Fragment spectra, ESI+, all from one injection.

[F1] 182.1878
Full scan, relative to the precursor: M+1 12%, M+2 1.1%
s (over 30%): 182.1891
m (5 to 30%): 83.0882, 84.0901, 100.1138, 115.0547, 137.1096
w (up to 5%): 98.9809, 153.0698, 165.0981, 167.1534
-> Ion formula probably C12H24N+. A better scan would help confirm this. RT 324 s. Energy setting: 15.

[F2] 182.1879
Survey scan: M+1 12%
s (over 30%): 182.1876 [C12H24N+ precursor]
m (5 to 30%): 83.0881, 100.1131 [C6H14N+ (C6H10 lost)]
w (up to 5%): 94.9135, 95.0622, 102.1224, 137.0923, 140.0586, 165.0971, 168.8562
-> Ion formula probably C12H24N+. A better scan would help confirm this. RT 337 s. Energy setting: 15.

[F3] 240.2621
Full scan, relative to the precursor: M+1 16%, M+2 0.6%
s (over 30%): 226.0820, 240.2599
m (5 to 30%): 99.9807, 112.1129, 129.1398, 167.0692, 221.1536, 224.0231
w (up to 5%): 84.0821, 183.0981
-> Not annotated. RT 333 s. Energy setting: 15.

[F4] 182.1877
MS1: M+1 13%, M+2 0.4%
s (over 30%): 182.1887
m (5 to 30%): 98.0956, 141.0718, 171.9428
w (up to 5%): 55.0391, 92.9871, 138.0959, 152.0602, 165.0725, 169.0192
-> Fragments with one fitting formula: 98.0956 C6H12N+. RT 286 s. Energy setting: 15.

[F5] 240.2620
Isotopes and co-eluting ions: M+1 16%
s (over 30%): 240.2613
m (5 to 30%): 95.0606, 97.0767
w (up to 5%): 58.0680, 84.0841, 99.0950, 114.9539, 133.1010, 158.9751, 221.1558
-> No annotation. RT 325 s. Energy setting: 15.

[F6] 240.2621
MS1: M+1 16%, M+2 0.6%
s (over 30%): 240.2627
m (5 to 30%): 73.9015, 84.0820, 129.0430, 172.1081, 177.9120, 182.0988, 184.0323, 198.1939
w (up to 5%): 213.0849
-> Unassigned. RT 331 s. Energy setting: 15.

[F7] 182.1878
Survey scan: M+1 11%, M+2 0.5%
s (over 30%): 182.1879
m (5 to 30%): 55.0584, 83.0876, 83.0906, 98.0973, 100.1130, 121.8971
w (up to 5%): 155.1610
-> Ion formula probably C12H24N+. A better scan would help confirm this. RT 301 s. Energy setting: 15.

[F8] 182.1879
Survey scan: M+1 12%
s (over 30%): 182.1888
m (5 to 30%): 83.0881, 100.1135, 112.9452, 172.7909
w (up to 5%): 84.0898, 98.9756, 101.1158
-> Ion formula probably C12H24N+. A better scan would help confirm this. RT 336 s. Energy setting: 15.

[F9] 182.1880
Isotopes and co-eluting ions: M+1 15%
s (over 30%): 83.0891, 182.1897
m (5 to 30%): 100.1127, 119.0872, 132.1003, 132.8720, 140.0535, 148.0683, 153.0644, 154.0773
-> Ion formula probably C12H24N+. A better scan would help confirm this. RT 307 s. Energy setting: 15.

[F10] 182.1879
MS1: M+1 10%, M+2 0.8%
s (over 30%): 182.1883 [C12H24N+ precursor]
m (5 to 30%): 83.0862 [C6H11+ (C6H13N lost)], 100.1134 [C6H14N+ (C6H10 lost)]
w (up to 5%): 84.0900, 100.1179, 127.0553, 140.0788, 141.0582, 152.0626
-> Ion formula probably C12H24N+. A better scan would help confirm this. RT 326 s. Energy setting: 15.

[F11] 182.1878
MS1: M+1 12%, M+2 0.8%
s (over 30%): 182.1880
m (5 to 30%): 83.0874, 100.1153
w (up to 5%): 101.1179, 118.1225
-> Ion formula probably C12H24N+. A better scan would help confirm this. RT 335 s. Energy setting: 15.

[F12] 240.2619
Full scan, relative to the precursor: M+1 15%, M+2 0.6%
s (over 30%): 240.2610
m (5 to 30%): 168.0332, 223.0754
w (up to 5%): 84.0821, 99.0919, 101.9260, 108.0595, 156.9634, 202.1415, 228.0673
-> No annotation. RT 324 s. Energy setting: 15.

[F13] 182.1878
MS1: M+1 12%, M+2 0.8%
s (over 30%): 182.1877 [C12H24N+ precursor]
m (5 to 30%): 83.0871 [C6H11+ (C6H13N lost)], 100.1160
w (up to 5%): 97.9560, 100.1087, 167.1478
-> Ion formula probably C12H24N+. A better scan would help confirm this. RT 334 s. Energy setting: 15.

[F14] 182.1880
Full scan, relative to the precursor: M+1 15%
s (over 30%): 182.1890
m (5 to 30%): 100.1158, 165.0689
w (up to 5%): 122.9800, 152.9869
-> Ion formula probably C12H24N+. A better scan would help confirm this. RT 309 s. Energy setting: 15.

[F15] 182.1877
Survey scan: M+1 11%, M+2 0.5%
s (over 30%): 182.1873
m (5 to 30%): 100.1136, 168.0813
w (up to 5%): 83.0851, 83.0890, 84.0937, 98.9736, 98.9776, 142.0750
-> Ion formula probably C12H24N+. A better scan would help confirm this. RT 328 s. Energy setting: 15.

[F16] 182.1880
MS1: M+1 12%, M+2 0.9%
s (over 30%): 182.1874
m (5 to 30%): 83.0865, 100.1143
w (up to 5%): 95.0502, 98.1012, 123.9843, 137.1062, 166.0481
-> Ion formula probably C12H24N+. A better scan would help confirm this. RT 331 s. Energy setting: 15.

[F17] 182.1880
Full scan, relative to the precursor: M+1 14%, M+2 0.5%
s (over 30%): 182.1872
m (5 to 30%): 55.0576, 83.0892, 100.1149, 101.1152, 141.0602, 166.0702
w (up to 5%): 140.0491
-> Ion formula probably C12H24N+. A better scan would help confirm this. RT 305 s. Energy setting: 15.

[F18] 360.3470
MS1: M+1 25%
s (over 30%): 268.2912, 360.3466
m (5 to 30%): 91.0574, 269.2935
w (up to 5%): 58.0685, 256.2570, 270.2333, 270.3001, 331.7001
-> Ion formula probably C21H46NO3+. This spectrum alone may not be enough to confirm it. RT 326 s. Energy setting: 15.

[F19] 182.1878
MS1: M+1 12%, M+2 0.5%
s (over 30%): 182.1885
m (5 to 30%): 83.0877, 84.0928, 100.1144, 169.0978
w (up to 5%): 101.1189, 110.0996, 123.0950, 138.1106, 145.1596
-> Ion formula probably C12H24N+. A better scan would help confirm this. RT 322 s. Energy setting: 15.

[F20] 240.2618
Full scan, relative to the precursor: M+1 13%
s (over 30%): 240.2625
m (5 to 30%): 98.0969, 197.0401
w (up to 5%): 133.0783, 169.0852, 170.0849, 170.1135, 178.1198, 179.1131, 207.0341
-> No confident match or formula. RT 330 s. Energy setting: 15.

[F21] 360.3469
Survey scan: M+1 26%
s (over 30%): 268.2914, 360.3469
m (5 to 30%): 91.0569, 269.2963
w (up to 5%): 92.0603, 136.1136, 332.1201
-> Ion formula probably C21H46NO3+. This spectrum alone may not be enough to confirm it. RT 288 s. Energy setting: 15.

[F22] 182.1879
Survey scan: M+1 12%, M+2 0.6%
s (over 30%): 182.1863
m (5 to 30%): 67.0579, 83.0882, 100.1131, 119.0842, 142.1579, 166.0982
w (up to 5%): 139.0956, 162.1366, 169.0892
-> Fragments with one fitting formula: 142.1579 C9H20N+. RT 315 s. Energy setting: 15.

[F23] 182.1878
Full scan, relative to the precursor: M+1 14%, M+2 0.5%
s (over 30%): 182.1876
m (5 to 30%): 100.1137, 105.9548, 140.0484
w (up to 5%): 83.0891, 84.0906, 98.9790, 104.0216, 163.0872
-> Ion formula probably C12H24N+. A better scan would help confirm this. RT 313 s. Energy setting: 15.

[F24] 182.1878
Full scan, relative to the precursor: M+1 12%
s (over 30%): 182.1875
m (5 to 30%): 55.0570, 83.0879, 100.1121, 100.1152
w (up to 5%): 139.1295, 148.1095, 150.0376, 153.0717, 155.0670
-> Ion formula probably C12H24N+. A better scan would help confirm this. RT 329 s. Energy setting: 15.

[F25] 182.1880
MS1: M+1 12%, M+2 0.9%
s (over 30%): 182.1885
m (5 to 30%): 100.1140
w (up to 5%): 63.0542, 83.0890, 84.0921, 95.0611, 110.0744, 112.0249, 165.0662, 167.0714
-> Ion formula probably C12H24N+. A better scan would help confirm this. RT 331 s. Energy setting: 15.

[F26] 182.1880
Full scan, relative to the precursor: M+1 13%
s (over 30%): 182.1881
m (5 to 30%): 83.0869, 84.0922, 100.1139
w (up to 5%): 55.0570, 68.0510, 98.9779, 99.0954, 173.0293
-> Not annotated. RT 300 s. Energy setting: 15.

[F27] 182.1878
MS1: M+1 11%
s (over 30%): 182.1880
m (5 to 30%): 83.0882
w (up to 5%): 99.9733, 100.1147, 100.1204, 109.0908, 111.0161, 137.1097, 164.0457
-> Ion formula probably C12H24N+. A better scan would help confirm this. RT 303 s. Energy setting: 15.

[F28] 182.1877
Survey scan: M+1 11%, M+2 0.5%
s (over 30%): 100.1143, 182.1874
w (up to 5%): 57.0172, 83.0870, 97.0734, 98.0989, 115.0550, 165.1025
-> Ion formula probably C12H24N+. A better scan would help confirm this. RT 327 s. Energy setting: 15.

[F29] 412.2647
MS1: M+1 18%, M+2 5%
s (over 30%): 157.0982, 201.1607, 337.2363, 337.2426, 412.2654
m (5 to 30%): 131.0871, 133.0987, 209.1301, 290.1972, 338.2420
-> No annotation. RT 315 s. Energy setting: 15.

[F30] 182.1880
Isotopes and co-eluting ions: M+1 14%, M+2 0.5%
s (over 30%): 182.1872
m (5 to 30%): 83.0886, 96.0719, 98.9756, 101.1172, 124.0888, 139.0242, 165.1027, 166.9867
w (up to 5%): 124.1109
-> Ion formula probably C12H24N+. A better scan would help confirm this. RT 305 s. Energy setting: 15.

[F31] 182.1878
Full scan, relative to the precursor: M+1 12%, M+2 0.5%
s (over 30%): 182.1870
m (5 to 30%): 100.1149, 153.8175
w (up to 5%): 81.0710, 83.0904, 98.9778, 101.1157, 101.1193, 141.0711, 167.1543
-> Not annotated. RT 321 s. Energy setting: 15.

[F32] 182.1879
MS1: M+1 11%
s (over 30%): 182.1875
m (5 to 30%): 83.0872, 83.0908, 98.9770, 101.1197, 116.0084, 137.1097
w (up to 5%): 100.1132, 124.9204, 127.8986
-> Ion formula probably C12H24N+. A better scan would help confirm this. RT 310 s. Energy setting: 15.

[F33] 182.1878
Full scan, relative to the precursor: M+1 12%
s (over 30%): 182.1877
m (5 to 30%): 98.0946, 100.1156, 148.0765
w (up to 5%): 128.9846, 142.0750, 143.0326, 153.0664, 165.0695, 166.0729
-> Ion formula probably C12H24N+. A better scan would help confirm this. RT 330 s. Energy setting: 15.

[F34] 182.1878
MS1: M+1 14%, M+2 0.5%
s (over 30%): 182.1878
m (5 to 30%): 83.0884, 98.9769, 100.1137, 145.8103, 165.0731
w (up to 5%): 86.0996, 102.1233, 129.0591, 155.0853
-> Ion formula probably C12H24N+. A better scan would help confirm this. RT 312 s. Energy setting: 15.

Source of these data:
Acquired on: Waters SYNAPT G2-S
